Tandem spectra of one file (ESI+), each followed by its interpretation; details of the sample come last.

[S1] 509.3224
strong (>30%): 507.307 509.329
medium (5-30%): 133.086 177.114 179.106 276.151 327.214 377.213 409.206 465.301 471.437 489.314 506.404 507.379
Precursor loses HF to 489.314. RT = 305 s

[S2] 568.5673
strong (>30%): 550.557 [C36H72NO2+ loss of H2O] 551.559 568.563 [precursor]
medium (5-30%): 83.006 267.130 284.294 [C18H38NO+] 299.305 302.299 312.324 [C20H42NO+] 440.951 550.605 550.940 565.572 566.564
Probably Cer 36:0;O2, C36H73NO3, as [M+H]+. RT = 417 s

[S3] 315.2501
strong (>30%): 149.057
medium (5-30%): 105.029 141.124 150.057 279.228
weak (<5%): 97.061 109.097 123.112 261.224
Ion formula C18H35O4+; adduct and structure open. This scan alone may not settle the call. Some main peaks are unassigned, so the spectrum may be mixed. RT = 258 s

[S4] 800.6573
strong (>30%): 233.172 [C12H25O4+] 264.267 [C18H34N+] 602.586 [C40H76NO2+] 620.600 [C40H78NO3+] 621.608 782.653 [C46H88NO8+ loss of H2O] 783.657
medium (5-30%): 204.154 282.280 [C18H36NO+] 356.356 415.218 604.617 622.608 [C40H80NO3+] 782.723
Likely formula C46H89NO9 ([M+H]+, ion C46H90NO9+). RT = 395 s

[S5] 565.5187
strong (>30%): 265.252 [C18H33O+] 283.263 [C18H35O2+]
medium (5-30%): 125.092 139.109 169.155 237.119 247.237 266.265 282.279 284.267 310.309 327.332 524.989 529.492 [C36H65O2+ loss of 2 H2O]
Tentative composition C36H69O4+. RT = 427 s

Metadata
Source: Homo sapiens
MS platform: maXis
Sample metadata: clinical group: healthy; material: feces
Dataset: DrugMetabolism
